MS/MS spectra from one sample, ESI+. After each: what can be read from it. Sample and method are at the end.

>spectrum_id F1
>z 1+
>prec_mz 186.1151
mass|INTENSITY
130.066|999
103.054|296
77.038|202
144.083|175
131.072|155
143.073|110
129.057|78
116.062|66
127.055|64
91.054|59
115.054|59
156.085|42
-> Low-mass fragments fit 130.066 C9H8N+, 127.055 C10H7+, 115.054 C9H7+. Commonly read as 130.066 (indole methylene), though other structures fit. RT 68 s.

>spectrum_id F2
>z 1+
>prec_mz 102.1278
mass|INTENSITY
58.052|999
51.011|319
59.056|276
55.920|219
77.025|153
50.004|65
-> Tentative composition C6H16N+. Some main peaks are unassigned, so the spectrum may be mixed. RT 57 s.

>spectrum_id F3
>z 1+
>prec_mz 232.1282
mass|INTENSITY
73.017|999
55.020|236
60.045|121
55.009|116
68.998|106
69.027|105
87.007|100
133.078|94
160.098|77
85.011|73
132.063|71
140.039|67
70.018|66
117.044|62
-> Low-mass fragments fit 87.007 C3H3O3+, 60.045 C2H6NO+. Tentative formulas, best first: C9H18N3O4+ (score 0.11, explains 43%). RT 56 s.

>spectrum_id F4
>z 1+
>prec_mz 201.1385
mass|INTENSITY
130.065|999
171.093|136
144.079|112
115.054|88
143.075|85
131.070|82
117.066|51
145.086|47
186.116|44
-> C13H17N2+; most likely C13H16N2 as [M+H]+. No structure assigned. RT 62 s.
Annotated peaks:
- 115.054: C9H7+
- 130.065: C9H8N+
- 144.079: C10H10N+

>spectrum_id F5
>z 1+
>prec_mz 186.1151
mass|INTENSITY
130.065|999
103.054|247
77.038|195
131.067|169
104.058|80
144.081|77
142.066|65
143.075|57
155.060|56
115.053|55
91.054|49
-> Low-mass fragments fit 144.081 C10H10N+, 142.066 C10H8N+, 130.065 C9H8N+. Commonly read as 130.065 (indole methylene), though other structures fit. RT 62 s.

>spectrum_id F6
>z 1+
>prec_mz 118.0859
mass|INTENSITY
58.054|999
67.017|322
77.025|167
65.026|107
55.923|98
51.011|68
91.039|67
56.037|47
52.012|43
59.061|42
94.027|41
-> The ion is C5H12NO2+. This scan alone may not settle the call. Some main peaks are unassigned, so the spectrum may be mixed. RT 57 s.

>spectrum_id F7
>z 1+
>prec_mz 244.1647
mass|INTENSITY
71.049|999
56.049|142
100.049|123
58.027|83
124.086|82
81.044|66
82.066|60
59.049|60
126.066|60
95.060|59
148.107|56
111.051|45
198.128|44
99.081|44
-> Low-mass fragments fit 148.107 C5H14N3O2+, 82.066 C5H8N+, 59.049 C3H7O+, 58.027 C2H4NO+, 56.049 C3H6N+. Tentative formulas, best first: C11H22N3O3+ (score 0.32, explains 83%). RT 58 s.

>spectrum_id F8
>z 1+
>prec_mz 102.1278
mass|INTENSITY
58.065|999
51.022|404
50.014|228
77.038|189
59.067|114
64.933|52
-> C6H16N+; most likely C6H15N as [M+H]+. No structure assigned. Likely class: Organonitrogen compounds. RT 66 s.
Candidates, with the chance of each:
- Triethylamine, CCN(CC)CC as [M+H]+, p=41%
- trimethyl(propyl)azanium, CCC[N+](C)(C)C as [M]+, p=6%
- N,N-dimethylbutylamine, CCCCN(C)C as [M+H]+, p=5%
- hexylamine, CCCCCCN as [M+H]+, p=3%
- other, p=45%
Annotated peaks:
- 58.065: C3H8N+

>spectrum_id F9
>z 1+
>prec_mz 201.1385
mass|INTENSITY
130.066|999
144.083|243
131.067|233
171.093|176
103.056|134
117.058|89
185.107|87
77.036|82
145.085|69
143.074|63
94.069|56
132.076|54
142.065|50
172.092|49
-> C13H17N2+; most likely C13H16N2 as [M+H]+. No structure assigned. This scan alone may not settle the call. RT 69 s.
Annotated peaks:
- 130.066: C9H8N+
- 142.065: C10H8N+
- 185.107: C12H13N2+

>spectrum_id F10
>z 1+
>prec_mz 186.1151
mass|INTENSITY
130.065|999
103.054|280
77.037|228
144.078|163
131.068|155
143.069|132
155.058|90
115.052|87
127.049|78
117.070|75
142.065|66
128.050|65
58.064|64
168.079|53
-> Low-mass fragments fit 128.050 C9H6N+. RT 68 s.

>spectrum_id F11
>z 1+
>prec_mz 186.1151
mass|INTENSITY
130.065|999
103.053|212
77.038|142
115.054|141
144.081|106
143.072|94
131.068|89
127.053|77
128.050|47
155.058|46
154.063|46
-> Low-mass fragments fit 144.081 C10H10N+, 130.065 C9H8N+. Commonly read as 130.065 (indole methylene), though other structures fit. RT 65 s.

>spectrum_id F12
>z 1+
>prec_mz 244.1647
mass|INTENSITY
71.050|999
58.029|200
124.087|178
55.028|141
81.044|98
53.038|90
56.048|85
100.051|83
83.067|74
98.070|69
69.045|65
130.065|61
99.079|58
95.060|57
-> Tentative composition C11H22N3O3+. RT 59 s.
Annotated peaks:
- 53.038: C4H5+
- 55.028: C2H3N2+
- 58.029: C2H4NO+
- 69.045: C3H5N2+
- 71.050: C4H7O+
- 81.044: C4H5N2+
- 95.060: C5H7N2+
- 98.070: C4H8N3+
- 100.051: C3H6N3O+
- 124.087: C6H10N3+
- 130.065: C9H8N+

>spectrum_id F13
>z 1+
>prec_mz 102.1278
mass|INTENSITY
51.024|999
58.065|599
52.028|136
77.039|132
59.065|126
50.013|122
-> C6H16N+; most likely C6H15N as [M+H]+. No structure assigned. RT 60 s.

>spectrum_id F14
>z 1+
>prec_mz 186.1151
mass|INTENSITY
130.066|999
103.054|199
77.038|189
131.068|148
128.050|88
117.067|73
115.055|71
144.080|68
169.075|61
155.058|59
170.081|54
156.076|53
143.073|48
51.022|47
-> Low-mass fragments fit 130.066 C9H8N+, 128.050 C9H6N+, 115.055 C9H7+. Commonly read as 130.066 (indole methylene), though other structures fit. RT 65 s.

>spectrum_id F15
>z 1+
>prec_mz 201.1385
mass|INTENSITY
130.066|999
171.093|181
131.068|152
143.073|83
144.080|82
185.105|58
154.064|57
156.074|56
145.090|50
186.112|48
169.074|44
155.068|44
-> C13H17N2+; most likely C13H16N2 as [M+H]+. No structure assigned. RT 63 s.
Annotated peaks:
- 130.066: C9H8N+
- 144.080: C10H10N+
- 171.093: C11H11N2+

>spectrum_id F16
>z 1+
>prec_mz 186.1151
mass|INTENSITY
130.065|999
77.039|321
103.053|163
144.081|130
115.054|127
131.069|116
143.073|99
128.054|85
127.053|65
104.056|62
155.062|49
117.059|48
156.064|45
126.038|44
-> Low-mass fragments fit 144.081 C10H10N+, 130.065 C9H8N+, 115.054 C9H7+. Commonly read as 130.065 (indole methylene), though other structures fit. RT 63 s.

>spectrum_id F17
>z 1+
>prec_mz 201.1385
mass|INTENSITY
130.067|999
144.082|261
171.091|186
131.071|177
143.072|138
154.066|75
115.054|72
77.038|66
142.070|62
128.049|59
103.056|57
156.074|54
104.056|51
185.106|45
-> Tentative composition C13H17N2+. This scan alone may not settle the call. Some main peaks are unassigned, so the spectrum may be mixed. RT 66 s.

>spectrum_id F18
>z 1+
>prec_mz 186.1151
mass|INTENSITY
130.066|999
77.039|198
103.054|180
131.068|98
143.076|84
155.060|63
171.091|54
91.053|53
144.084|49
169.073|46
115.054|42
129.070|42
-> Low-mass fragments fit 130.066 C9H8N+. Commonly read as 130.066 (indole methylene), though other structures fit. RT 63 s.

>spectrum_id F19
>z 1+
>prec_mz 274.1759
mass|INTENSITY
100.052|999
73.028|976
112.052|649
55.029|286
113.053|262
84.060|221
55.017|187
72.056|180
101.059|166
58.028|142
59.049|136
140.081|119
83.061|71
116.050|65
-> Low-mass fragments fit 83.061 C4H7N2+, 73.028 C3H5O2+, 59.049 C3H7O+, 58.028 C2H4NO+, 55.029 C2H3N2+, 55.017 C3H3O+. Tentative formulas, best first: C12H24N3O4+ (score 0.20, explains 75%). RT 70 s.

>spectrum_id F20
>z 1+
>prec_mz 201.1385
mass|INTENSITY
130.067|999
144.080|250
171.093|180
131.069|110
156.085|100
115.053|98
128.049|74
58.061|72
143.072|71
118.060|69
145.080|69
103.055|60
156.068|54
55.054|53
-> Tentative composition C13H17N2+. This scan alone may not settle the call. Some main peaks are unassigned, so the spectrum may be mixed. RT 68 s.

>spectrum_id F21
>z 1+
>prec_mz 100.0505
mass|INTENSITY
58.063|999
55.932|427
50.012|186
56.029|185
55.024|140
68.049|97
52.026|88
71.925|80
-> Tentative composition C3H6N3O+. This scan alone may not settle the call. Some main peaks are unassigned, so the spectrum may be mixed. RT 56 s.

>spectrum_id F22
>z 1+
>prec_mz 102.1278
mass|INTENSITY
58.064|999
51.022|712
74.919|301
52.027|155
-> C6H16N+; most likely C6H15N as [M+H]+. No structure assigned. RT 68 s.

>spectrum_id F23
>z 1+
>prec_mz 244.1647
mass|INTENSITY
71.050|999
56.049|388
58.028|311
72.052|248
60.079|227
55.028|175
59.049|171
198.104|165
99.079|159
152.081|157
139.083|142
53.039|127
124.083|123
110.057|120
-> Low-mass fragments fit 59.049 C3H7O+, 58.028 C2H4NO+, 56.049 C3H6N+, 55.028 C2H3N2+, 53.039 C4H5+. Tentative formulas, best first: C11H22N3O3+ (score 0.13, explains 59%). RT 60 s.

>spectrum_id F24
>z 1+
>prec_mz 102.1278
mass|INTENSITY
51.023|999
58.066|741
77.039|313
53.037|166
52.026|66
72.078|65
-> C6H16N+; most likely C6H15N as [M+H]+. No structure assigned. RT 67 s.

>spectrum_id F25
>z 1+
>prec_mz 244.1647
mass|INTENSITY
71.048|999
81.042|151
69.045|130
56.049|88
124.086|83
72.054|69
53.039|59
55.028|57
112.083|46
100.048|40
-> Tentative composition C11H22N3O3+. RT 58 s.
Annotated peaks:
- 53.039: C4H5+
- 55.028: C2H3N2+
- 56.049: C3H6N+
- 69.045: C3H5N2+
- 71.048: C4H7O+
- 124.086: C6H10N3+

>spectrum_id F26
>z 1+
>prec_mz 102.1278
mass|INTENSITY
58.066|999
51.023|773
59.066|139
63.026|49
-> [M+H]+ of C6H15N, probably Triethylamine, CCN(CC)CC. RT 69 s.
Candidates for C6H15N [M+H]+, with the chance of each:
- Triethylamine, CCN(CC)CC, p=76%
- other, p=24%
Annotated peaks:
- 58.066: C3H8N+

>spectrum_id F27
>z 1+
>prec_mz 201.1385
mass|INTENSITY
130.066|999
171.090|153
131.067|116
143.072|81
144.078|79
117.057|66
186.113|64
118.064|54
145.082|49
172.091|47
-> C13H17N2+; most likely C13H16N2 as [M+H]+. No structure assigned. RT 62 s.
Annotated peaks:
- 118.064: C8H8N+
- 130.066: C9H8N+
- 171.090: C11H11N2+

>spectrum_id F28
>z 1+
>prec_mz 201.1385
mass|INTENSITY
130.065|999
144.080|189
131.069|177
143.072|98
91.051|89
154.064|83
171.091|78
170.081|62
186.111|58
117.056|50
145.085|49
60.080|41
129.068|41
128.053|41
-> C13H17N2+; most likely C13H16N2 as [M+H]+. No structure assigned. Likely class: Indoles and derivatives. RT 70 s.
Annotated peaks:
- 60.080: C3H10N+
- 130.065: C9H8N+
- 144.080: C10H10N+
- 171.091: C11H11N2+

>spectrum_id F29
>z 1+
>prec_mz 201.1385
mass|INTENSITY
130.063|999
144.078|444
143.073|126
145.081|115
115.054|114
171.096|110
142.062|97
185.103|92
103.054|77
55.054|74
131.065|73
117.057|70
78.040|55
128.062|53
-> Tentative composition C13H17N2+. This scan alone may not settle the call. Some main peaks are unassigned, so the spectrum may be mixed. RT 70 s.

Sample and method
Species named by the depositors: Marine sponges, algae and tunicates
Study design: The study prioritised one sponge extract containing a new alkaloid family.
Extract: n-BuOH partition of EtOH extract
Method: UPLC-QTOF MS/MS, Agilent 6545
Material: marine sponge n-BuOH extract
Study: Marine Specimens Lab
Repository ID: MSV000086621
